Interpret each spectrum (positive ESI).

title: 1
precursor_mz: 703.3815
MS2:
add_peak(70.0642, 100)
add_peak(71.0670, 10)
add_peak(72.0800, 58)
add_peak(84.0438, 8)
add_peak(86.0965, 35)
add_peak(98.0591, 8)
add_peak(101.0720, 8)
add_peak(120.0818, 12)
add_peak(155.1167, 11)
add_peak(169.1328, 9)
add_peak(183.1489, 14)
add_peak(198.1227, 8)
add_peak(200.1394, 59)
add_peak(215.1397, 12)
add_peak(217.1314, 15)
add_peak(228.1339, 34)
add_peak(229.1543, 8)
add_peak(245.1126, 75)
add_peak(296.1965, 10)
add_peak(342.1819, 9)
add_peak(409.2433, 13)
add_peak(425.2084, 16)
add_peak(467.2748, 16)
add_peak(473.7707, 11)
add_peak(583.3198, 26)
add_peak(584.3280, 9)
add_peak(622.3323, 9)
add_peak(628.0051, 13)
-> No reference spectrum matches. No formula scored well. By mass alone: 120.0818 C8H10N+, 86.0965 C5H12N+, 84.0438 C4H6NO+, 72.0800 C4H10N+. Often a marker: 86.0965 (leucine or isoleucine immonium); isomers are possible. Retention 652 s.

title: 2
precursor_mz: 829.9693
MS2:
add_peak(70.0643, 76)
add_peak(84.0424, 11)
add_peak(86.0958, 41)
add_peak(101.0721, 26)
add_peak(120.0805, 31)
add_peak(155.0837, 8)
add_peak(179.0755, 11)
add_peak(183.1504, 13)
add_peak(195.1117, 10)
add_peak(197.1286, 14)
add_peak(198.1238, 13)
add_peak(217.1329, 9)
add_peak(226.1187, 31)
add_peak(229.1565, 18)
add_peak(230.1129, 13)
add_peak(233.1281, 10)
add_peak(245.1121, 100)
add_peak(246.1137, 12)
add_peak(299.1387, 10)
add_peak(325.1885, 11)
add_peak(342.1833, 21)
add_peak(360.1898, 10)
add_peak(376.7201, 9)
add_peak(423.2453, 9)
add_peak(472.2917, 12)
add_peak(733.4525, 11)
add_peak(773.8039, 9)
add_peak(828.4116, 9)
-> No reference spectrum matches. No formula scored well. By mass alone: 120.0805 C8H10N+, 86.0958 C5H12N+, 70.0643 C4H8N+. Often a marker: 120.0805 (phenylalanine immonium), 86.0958 (leucine or isoleucine immonium), 70.0643 (proline immonium); isomers are possible. Retention 652 s.

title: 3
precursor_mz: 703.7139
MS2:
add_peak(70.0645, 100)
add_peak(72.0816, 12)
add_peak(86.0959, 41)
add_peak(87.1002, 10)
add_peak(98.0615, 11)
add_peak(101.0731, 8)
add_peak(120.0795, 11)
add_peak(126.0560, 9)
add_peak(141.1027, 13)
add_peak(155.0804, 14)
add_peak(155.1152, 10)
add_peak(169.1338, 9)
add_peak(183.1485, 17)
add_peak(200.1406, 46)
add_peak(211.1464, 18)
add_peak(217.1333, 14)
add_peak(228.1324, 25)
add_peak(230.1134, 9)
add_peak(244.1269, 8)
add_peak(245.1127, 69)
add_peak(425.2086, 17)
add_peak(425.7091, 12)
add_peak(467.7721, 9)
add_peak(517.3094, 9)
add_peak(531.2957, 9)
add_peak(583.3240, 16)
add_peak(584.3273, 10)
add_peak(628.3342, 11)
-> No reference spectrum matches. No formula scored well. By mass alone: 141.1027 C7H13N2O+, 126.0560 C6H8NO2+, 86.0959 C5H12N+, 72.0816 C4H10N+, 70.0645 C4H8N+. Often a marker: 86.0959 (leucine or isoleucine immonium), 70.0645 (proline immonium); isomers are possible. Retention 652 s.

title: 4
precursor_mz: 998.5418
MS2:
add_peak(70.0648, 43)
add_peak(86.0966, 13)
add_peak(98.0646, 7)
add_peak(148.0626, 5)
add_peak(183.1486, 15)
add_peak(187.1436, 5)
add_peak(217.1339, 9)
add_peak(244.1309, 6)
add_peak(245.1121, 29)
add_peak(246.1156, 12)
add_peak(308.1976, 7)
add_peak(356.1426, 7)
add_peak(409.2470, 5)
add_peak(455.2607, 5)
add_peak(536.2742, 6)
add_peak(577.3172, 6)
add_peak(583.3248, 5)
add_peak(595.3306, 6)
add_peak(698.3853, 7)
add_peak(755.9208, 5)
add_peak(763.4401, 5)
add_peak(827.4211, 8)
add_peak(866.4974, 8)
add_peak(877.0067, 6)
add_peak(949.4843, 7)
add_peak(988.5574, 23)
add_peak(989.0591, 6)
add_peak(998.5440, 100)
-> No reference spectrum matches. No formula scored well. Mass differences fit C5H8O4 to 866.4974. By mass alone: 86.0966 C5H12N+, 70.0648 C4H8N+. Often a marker: 86.0966 (leucine or isoleucine immonium), 70.0648 (proline immonium); isomers are possible. Retention 659 s.

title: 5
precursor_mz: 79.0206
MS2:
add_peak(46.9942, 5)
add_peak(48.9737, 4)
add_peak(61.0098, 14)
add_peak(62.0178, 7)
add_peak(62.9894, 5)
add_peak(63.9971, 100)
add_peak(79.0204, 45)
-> Likely Dimethyl sulfoxide, C[S+](C)[O-] (C2H6OS, [M+H]+). Estimated probability 0.78. Retention 652 s.
Candidates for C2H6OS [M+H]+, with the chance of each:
  78% Dimethyl sulfoxide, C[S+](C)[O-]
  22% none of these
Peaks:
  m/z 46.9942 CH3S+ (CH4O lost)
  m/z 61.0098 C2H5S+ (H2O lost)
  m/z 62.9894 CH3OS+ (CH4 lost)
  m/z 79.0204 C2H7OS+ precursor

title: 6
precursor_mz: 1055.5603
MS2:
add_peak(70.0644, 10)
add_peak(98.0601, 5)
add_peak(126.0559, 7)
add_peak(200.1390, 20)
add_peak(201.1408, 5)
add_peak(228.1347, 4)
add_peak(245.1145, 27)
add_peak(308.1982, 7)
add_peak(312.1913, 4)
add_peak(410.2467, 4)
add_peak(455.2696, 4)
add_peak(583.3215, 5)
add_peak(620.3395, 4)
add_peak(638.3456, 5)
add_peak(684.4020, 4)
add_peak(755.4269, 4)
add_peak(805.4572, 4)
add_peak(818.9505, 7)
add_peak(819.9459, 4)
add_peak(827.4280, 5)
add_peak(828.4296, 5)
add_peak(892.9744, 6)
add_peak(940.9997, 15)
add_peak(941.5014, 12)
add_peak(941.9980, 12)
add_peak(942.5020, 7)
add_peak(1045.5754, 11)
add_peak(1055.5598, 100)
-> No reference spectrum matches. No formula scored well. By mass alone: 126.0559 C6H8NO2+, 70.0644 C4H8N+. Often a marker: 70.0644 (proline immonium); isomers are possible. Retention 653 s.

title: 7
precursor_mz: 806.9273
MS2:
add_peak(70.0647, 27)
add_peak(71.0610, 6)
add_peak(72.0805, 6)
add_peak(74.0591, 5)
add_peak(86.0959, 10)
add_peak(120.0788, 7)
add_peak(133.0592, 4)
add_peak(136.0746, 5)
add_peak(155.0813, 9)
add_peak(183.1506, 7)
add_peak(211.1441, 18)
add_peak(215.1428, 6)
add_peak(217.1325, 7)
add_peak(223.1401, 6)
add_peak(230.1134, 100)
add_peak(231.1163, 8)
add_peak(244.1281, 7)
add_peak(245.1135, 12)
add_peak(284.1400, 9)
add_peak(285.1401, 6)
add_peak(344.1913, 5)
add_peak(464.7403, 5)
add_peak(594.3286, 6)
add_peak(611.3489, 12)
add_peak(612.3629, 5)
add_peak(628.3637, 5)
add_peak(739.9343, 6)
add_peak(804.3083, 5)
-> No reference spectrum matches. No formula scored well. By mass alone: 86.0959 C5H12N+, 72.0805 C4H10N+, 71.0610 C3H7N2+, 70.0647 C4H8N+. Often a marker: 70.0647 (proline immonium); isomers are possible. Retention 660 s.

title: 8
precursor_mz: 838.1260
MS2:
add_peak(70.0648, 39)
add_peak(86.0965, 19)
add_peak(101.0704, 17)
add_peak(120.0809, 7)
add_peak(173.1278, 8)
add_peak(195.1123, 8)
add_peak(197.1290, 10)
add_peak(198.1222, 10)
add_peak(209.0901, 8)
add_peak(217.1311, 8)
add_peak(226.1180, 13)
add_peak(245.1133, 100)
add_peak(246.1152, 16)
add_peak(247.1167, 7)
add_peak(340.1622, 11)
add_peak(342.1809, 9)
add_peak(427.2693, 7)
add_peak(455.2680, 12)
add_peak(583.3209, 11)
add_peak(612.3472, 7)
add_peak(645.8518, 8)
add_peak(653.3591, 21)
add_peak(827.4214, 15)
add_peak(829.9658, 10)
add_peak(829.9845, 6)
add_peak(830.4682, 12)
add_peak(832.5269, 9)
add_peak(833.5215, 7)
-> Tentative composition C24H39N7O18P3S+. This scan alone may not settle the call. Estimated probability 0.78. Retention 653 s.
Peaks:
  m/z 70.0648 C4H8N+
  m/z 86.0965 C5H12N+
  m/z 101.0704 C4H9N2O+
  m/z 120.0809 C8H10N+
  m/z 173.1278 C8H17N2O2+
  m/z 197.1290 C10H17N2O2+

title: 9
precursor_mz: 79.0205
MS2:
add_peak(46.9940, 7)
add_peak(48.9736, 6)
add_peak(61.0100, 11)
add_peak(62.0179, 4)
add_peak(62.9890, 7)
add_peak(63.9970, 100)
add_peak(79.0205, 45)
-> Likely Dimethyl sulfoxide, C[S+](C)[O-] (C2H6OS, [M+H]+). Estimated probability 0.78. Retention 653 s.
Candidates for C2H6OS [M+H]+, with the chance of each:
  78% Dimethyl sulfoxide, C[S+](C)[O-]
  22% none of these
Peaks:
  m/z 48.9736 HOS+ (C2H6 lost)
  m/z 61.0100 C2H5S+ (H2O lost)
  m/z 79.0205 C2H7OS+ precursor

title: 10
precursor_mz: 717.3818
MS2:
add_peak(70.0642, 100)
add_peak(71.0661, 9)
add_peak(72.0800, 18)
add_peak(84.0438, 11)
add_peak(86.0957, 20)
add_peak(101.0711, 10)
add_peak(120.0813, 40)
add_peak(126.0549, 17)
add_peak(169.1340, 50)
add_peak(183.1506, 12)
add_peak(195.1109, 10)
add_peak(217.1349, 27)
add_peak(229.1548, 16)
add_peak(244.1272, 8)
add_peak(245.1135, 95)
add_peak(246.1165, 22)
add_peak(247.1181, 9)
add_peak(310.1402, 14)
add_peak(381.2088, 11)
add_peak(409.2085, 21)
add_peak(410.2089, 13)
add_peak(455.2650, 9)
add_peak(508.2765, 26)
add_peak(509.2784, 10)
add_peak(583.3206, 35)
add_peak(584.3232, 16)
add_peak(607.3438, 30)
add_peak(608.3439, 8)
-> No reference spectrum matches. No formula scored well. By mass alone: 169.1340 C9H17N2O+, 120.0813 C8H10N+, 101.0711 C4H9N2O+, 86.0957 C5H12N+, 84.0438 C4H6NO+, 72.0800 C4H10N+. Often a marker: 120.0813 (phenylalanine immonium), 86.0957 (leucine or isoleucine immonium); isomers are possible. Retention 657 s.

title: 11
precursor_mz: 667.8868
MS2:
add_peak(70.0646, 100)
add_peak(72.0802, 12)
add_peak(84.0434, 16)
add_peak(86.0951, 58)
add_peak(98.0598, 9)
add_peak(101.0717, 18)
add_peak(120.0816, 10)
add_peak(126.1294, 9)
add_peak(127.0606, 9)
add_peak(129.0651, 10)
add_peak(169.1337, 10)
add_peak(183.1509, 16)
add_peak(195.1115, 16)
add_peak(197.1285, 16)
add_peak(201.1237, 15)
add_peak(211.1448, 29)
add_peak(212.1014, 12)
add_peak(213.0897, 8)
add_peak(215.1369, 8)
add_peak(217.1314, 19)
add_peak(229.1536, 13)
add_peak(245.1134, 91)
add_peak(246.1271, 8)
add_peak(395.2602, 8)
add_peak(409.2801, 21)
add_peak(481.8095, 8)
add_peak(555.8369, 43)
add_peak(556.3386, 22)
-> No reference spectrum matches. No formula scored well. By mass alone: 129.0651 C5H9N2O2+, 120.0816 C8H10N+, 101.0717 C4H9N2O+, 72.0802 C4H10N+, 70.0646 C4H8N+. Often a marker: 70.0646 (proline immonium); isomers are possible. Retention 651 s.

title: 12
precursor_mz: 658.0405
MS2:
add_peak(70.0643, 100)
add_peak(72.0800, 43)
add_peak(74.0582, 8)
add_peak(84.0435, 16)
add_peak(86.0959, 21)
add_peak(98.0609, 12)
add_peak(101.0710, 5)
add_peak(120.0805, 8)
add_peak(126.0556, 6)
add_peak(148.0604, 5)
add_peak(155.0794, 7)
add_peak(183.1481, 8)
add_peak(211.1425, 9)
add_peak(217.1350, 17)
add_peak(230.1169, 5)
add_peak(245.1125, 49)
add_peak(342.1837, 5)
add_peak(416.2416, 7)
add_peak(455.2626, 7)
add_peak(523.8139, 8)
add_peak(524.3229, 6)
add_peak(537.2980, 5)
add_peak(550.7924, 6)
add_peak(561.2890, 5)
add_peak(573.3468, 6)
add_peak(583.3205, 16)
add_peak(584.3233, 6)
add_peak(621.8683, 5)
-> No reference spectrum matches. No formula scored well. By mass alone: 126.0556 C6H8NO2+, 120.0805 C8H10N+, 101.0710 C4H9N2O+, 98.0609 C5H8NO+, 86.0959 C5H12N+, 72.0800 C4H10N+, 70.0643 C4H8N+. Often a marker: 86.0959 (leucine or isoleucine immonium), 70.0643 (proline immonium); isomers are possible. Retention 654 s.

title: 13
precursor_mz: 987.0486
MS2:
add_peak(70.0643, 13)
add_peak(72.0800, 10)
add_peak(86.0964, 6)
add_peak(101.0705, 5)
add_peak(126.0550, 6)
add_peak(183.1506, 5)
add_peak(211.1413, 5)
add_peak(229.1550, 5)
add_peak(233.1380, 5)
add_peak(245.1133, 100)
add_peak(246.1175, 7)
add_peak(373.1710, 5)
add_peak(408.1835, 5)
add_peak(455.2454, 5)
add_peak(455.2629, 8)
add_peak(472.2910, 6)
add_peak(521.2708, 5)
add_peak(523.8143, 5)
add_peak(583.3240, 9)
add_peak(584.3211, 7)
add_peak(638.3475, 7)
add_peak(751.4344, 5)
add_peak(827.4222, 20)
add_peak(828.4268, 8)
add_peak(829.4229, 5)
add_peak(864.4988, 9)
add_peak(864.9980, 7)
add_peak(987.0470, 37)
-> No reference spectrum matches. No formula scored well. By mass alone: 101.0705 C4H9N2O+, 86.0964 C5H12N+, 72.0800 C4H10N+, 70.0643 C4H8N+. Retention 654 s.

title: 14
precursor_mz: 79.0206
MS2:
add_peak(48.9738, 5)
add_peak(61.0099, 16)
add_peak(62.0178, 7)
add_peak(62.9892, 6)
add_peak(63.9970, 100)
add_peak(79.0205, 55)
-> Likely Dimethyl sulfoxide, C[S+](C)[O-] (C2H6OS, [M+H]+). Estimated probability 0.78. Retention 652 s.
Candidates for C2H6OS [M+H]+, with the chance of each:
  78% Dimethyl sulfoxide, C[S+](C)[O-]
  22% none of these
Peaks:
  m/z 48.9738 HOS+ (C2H6 lost)
  m/z 61.0099 C2H5S+ (H2O lost)
  m/z 62.9892 CH3OS+ (CH4 lost)
  m/z 79.0205 C2H7OS+ precursor

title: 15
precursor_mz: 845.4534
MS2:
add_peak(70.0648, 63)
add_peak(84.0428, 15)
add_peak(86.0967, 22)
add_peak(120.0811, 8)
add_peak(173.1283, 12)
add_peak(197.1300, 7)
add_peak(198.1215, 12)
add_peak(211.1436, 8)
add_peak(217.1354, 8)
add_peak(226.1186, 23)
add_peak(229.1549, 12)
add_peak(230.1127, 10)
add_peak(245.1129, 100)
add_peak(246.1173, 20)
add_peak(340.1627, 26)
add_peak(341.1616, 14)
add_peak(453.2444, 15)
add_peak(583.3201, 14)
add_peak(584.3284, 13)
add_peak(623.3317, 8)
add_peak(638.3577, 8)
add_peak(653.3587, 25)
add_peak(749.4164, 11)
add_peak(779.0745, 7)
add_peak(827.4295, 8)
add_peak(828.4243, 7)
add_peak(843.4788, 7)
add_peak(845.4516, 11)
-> Tentative composition C44H61N8O9+. Estimated probability 0.51. Retention 656 s.
Peaks:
  m/z 70.0648 C4H8N+
  m/z 86.0967 C5H12N+
  m/z 120.0811 C8H10N+
  m/z 173.1283 C8H17N2O2+
  m/z 198.1215 C7H14N6O+•
  m/z 211.1436 C11H19N2O2+
  m/z 226.1186 C10H16N3O3+
  m/z 229.1549 C11H21N2O3+
  m/z 245.1129 C10H17N2O5+
  m/z 340.1627 C14H22N5O5+
  m/z 584.3284 C27H46N5O9+
  m/z 845.4516 C44H61N8O9+ precursor

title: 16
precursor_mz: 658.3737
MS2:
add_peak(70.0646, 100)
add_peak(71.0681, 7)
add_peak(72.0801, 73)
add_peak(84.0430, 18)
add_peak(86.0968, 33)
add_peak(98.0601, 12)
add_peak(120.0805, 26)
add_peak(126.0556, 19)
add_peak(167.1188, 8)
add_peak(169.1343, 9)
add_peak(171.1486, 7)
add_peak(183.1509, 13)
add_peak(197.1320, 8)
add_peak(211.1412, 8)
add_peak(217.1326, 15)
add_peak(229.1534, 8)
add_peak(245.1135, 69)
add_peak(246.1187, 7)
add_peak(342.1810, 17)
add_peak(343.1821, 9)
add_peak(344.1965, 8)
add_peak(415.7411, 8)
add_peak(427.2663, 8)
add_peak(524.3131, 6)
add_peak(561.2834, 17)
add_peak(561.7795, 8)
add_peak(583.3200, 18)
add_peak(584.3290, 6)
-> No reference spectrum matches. No formula scored well. By mass alone: 169.1343 C9H17N2O+, 167.1188 C9H15N2O+, 126.0556 C6H8NO2+, 120.0805 C8H10N+, 86.0968 C5H12N+, 72.0801 C4H10N+, 70.0646 C4H8N+. Often a marker: 120.0805 (phenylalanine immonium), 86.0968 (leucine or isoleucine immonium), 70.0646 (proline immonium); isomers are possible. Retention 653 s.

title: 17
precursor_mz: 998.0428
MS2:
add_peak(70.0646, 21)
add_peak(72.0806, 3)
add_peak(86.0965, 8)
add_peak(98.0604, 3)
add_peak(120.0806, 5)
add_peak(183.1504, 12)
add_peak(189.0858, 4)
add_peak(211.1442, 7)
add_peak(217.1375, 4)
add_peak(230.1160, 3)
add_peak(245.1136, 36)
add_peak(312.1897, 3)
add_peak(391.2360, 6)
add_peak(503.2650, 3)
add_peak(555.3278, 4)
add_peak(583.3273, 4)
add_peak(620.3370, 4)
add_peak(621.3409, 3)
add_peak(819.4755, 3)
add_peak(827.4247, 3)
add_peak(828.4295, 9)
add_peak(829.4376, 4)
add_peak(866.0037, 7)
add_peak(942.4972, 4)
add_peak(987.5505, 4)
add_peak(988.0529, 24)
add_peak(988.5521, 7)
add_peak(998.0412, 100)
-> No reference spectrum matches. No formula scored well. Mass differences fit C5H8O4 to 866.0037. By mass alone: 120.0806 C8H10N+, 98.0604 C5H8NO+, 86.0965 C5H12N+, 72.0806 C4H10N+, 70.0646 C4H8N+. Often a marker: 86.0965 (leucine or isoleucine immonium), 70.0646 (proline immonium); isomers are possible. Retention 658 s.

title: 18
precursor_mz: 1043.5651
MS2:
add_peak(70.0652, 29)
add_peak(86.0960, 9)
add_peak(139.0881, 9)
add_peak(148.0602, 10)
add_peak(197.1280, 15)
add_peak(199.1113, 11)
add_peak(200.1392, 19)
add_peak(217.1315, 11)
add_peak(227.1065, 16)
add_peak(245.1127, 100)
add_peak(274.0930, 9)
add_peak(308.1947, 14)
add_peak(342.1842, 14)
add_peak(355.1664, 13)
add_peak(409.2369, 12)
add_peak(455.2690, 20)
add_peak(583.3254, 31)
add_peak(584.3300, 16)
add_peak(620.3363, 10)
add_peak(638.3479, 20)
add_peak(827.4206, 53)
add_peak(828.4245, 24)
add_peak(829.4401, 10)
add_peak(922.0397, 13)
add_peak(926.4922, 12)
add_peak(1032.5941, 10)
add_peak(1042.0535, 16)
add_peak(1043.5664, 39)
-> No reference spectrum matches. No formula scored well. By mass alone: 86.0960 C5H12N+, 70.0652 C4H8N+. Often a marker: 70.0652 (proline immonium); isomers are possible. Retention 649 s.

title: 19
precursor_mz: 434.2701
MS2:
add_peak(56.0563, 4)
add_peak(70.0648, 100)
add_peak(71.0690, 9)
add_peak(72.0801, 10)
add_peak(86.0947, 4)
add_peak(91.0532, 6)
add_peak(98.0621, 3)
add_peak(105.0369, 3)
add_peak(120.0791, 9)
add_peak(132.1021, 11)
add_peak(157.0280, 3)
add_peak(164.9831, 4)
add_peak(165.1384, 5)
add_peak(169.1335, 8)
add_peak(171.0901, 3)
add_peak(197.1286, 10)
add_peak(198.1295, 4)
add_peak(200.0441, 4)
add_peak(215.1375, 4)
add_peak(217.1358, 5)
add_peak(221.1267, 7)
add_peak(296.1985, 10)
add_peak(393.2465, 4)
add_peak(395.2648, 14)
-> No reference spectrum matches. No formula scored well. By mass alone: 72.0801 C4H10N+, 70.0648 C4H8N+. Often a marker: 70.0648 (proline immonium); isomers are possible. Retention 650 s.

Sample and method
Sample origin: Pseudomonas aeruginosa
Acquired on: timsTOF Pro
Study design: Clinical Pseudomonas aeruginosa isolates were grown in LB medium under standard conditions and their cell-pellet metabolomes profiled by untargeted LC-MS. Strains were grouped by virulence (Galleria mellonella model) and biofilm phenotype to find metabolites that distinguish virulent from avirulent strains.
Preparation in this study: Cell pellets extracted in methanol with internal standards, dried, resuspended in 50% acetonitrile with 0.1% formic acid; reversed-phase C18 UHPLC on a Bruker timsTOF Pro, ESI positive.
Extract: methanol
Time: grown to OD600 about 2
Material: bacterial cell pellet
Medium: LB medium
Method: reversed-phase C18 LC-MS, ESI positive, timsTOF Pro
Strain: isolate MHH17767
Project: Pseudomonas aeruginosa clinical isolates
